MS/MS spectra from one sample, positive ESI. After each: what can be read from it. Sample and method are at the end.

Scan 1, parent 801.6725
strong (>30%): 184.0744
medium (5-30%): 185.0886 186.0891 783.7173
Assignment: Best ion formula, uncertain: C46H92N2O6P+. What was isolated is the M+2 isotope of that ion. tR 1362 s.

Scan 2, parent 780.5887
strong (>30%): 420.2774 [C25H41O3P+•]
medium (5-30%): 361.2455 762.5701
Assignment: Best ion formula, uncertain: C45H83NO7P+. This scan alone may not settle the call. (p = 0.81). tR 1373 s.

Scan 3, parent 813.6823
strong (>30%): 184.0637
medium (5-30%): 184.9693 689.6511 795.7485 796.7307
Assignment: Likely the lipid SM 42:2;O2 (C47H93N2O6P, [M+H]+). This scan alone may not settle the call. (p = 0.83). tR 1365 s.

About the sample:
Source: Homo sapiens
Study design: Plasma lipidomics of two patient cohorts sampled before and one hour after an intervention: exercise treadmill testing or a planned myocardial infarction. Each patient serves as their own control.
Material: plasma
Method: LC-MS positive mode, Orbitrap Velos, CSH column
Extract: modified Folch chloroform/methanol
Data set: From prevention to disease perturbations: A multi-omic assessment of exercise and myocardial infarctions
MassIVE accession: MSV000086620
